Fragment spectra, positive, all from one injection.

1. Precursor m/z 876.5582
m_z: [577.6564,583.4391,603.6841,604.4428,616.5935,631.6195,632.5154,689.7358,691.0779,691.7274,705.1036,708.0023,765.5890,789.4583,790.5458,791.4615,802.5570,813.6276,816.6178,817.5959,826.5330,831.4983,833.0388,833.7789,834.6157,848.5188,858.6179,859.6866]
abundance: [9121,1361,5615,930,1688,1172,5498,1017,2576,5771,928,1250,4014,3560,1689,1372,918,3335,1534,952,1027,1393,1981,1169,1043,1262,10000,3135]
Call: Best ion formula, uncertain: C45H83NO13P+. This ion alone may not settle the call. Much of the strong signal is not assigned to this ion. Retention 40.9 min.

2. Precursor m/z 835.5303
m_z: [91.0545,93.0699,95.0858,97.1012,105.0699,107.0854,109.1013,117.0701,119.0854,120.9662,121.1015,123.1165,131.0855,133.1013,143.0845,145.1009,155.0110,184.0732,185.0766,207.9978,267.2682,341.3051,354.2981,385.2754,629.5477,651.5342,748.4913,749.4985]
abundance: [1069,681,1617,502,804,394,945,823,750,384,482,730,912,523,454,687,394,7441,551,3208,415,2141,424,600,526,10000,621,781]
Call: By mass alone: 145.1009 C11H13+, 133.1013 C10H13+, 131.0855 C10H11+, 123.1165 C9H15+, 119.0854 C9H11+, 117.0701 C9H9+, 109.1013 C8H13+, 105.0699 C8H9+, 97.1012 C7H13+, 95.0858 C7H11+, 93.0699 C7H9+, 91.0545 C7H7+. Retention 41.0 min.

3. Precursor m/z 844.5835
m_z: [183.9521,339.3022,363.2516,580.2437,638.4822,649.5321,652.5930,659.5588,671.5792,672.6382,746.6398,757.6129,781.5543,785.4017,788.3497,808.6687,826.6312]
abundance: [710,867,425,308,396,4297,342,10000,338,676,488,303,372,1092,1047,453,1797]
annotation: [null,null,"C22H35O4+",null,null,null,null,"C42H75O5+",null,null,null,null,null,null,null,null,null]
Call: Best ion formula, uncertain: C49H83NO8P+. Retention 41.3 min.

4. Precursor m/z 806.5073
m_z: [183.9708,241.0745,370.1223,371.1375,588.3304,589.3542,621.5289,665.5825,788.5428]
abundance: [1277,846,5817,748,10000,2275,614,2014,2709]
annotation: [null,"C15H10N2Na+",null,null,null,"C37H49O6+",null,null,null]
Call: C48H69N3NaO6+; most likely C48H69N3O6 as [M+Na]+. No structure assigned. Likely class: Benzene and substituted derivatives. This scan alone may not settle the call. Retention 41.6 min.
Chance of each structure for C48H69N3O6 [M+Na]+: Irganox 3114, CC(C)(C)c1cc(Cn2c(=O)n(Cc3cc(C(C)(C)C)c(O)c(C(C)(C)C)c3)c(=O)n(Cc3cc(C(C)(C)C)c(O)c(C(C)(C)C)c3)c2=O)cc(C(C)(C)C)c1O: 0.30; something else: 0.70

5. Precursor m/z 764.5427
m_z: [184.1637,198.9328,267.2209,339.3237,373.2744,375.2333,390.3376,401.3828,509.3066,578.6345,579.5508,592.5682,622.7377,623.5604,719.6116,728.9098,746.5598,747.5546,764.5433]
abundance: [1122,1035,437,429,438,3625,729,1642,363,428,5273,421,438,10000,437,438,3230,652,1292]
annotation: [null,null,null,null,"C24H37O3+","C26H31O2+","C25H44NO2+",null,null,null,null,"C38H74NO3+",null,"C39H75O5+",null,null,null,null,"C40H79NO10P+ (precursor)"]
Call: Best ion formula, uncertain: C40H79NO10P+. Retention 42.0 min.

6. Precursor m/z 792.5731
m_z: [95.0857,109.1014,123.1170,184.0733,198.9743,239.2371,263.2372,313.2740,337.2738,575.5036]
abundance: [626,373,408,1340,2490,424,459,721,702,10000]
annotation: ["C7H11+",null,"C9H15+","C5H15NO4P+",null,"C16H31O+","C18H31O+","C19H37O3+","C21H37O3+","C37H67O4+"]
Call: Best ion formula, uncertain: C42H83NO10P+. Retention 42.1 min.

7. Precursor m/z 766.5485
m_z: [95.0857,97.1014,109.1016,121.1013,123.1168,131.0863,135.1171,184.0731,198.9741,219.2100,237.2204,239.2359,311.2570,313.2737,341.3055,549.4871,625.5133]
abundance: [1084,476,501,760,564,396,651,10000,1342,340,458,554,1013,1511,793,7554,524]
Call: By mass alone: 135.1171 C10H15+, 123.1168 C9H15+, 121.1013 C9H13+, 109.1016 C8H13+, 95.0857 C7H11+. Retention 42.2 min.

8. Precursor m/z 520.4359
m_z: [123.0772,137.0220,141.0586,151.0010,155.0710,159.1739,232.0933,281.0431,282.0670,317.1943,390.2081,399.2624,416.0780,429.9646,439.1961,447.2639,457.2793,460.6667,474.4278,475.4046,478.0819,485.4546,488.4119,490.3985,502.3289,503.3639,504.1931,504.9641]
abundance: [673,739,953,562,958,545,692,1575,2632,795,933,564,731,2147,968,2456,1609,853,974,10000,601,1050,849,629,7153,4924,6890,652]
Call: Best ion formula, uncertain: C32H58NO4+. Much of the strong signal is not assigned to this ion. Retention 42.8 min.

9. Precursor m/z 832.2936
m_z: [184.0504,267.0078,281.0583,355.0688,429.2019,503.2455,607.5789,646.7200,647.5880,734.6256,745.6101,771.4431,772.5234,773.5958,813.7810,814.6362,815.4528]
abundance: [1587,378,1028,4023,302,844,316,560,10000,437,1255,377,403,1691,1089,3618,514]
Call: Likely siloxane background ion. This scan alone may not settle the call. Retention 43.0 min.

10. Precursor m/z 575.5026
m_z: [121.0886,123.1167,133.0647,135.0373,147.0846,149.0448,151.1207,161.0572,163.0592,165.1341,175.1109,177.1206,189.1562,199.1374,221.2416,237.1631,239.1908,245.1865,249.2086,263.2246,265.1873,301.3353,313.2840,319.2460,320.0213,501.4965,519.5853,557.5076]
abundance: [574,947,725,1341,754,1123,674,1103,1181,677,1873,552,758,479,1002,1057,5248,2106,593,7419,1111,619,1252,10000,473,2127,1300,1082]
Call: Ion formula C37H67O4+; adduct and structure open. This scan alone may not settle the call. Retention 43.6 min.

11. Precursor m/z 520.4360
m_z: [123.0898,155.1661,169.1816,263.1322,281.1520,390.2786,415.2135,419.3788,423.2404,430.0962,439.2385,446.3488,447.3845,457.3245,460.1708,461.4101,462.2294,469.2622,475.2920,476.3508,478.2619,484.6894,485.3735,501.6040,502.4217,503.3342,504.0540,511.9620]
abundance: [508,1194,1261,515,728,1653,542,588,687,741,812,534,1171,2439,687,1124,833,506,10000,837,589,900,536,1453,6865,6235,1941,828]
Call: Best ion formula, uncertain: C32H58NO4+. Much of the strong signal is not assigned to this ion. Retention 43.9 min.

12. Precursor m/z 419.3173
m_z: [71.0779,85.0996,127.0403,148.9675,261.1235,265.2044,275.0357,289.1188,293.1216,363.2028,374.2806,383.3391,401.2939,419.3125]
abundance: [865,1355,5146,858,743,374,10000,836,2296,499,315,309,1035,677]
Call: Ion formula C26H43O4+; adduct and structure open. This scan alone may not settle the call. Much of the strong signal is not assigned to this ion. Retention 44.3 min.

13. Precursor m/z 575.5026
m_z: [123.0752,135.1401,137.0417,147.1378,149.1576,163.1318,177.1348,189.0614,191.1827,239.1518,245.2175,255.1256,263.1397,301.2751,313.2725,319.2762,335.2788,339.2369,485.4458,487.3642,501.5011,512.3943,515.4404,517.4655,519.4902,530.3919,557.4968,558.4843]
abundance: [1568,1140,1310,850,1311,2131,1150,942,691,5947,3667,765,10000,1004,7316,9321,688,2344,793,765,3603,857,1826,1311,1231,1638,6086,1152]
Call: Best ion formula, uncertain: C37H67O4+. Retention 44.7 min.

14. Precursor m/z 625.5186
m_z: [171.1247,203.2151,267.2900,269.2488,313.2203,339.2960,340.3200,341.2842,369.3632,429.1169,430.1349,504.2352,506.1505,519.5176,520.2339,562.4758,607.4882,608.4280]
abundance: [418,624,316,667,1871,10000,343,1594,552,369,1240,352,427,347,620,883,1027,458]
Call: Best ion formula, uncertain: C41H69O4+. Much of the strong signal is not assigned to this ion. Retention 45.1 min.

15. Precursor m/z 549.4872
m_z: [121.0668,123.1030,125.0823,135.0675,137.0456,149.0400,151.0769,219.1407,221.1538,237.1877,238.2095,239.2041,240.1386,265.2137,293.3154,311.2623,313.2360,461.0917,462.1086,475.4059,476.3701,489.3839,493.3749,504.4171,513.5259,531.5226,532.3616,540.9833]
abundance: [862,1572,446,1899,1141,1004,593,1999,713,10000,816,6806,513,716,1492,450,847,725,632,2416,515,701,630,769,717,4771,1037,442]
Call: Ion formula C35H65O4+; adduct and structure open. This scan alone may not settle the call. Retention 45.4 min.

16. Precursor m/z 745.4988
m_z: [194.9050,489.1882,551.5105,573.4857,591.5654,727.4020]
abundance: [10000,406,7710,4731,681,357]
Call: Best ion formula, uncertain: C38H75NaO10P+. Retention 46.2 min.

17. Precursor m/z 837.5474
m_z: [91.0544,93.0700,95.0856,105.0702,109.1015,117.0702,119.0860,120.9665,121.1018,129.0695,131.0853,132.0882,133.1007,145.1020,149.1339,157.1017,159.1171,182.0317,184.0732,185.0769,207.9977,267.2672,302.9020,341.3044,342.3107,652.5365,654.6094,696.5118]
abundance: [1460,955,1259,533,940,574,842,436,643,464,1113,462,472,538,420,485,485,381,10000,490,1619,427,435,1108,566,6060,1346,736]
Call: By mass alone: 145.1020 C11H13+, 131.0853 C10H11+, 121.1018 C9H13+, 119.0860 C9H11+, 117.0702 C9H9+, 109.1015 C8H13+, 105.0702 C8H9+, 95.0856 C7H11+, 93.0700 C7H9+, 91.0544 C7H7+. Retention 46.2 min.

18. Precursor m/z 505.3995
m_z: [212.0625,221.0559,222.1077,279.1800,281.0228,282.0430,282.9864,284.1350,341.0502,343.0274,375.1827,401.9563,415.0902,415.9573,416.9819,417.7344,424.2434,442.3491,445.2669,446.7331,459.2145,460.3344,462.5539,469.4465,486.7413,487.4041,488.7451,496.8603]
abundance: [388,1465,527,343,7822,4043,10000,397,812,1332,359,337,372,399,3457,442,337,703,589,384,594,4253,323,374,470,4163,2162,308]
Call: Best ion formula, uncertain: C30H53N2O4+. This scan alone may not settle the call. Much of the strong signal is not assigned to this ion. Retention 46.5 min.

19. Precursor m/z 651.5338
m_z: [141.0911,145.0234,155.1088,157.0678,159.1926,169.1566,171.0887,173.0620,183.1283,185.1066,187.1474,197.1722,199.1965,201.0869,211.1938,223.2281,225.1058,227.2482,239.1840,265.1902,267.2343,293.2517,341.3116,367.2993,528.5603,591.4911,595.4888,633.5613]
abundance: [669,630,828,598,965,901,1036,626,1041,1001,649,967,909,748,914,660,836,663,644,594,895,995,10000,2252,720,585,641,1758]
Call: Ion formula C43H71O4+; adduct and structure open. This scan alone may not settle the call. Much of the strong signal is not assigned to this ion. Retention 46.5 min.

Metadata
Sample origin: Mus musculus
Acquired on: LTQ Orbitrap Velos Pro
Method: lipidomics LC-MS/MS positive mode, LTQ Orbitrap Velos Pro
Material: lung
Time: 1 days
Title: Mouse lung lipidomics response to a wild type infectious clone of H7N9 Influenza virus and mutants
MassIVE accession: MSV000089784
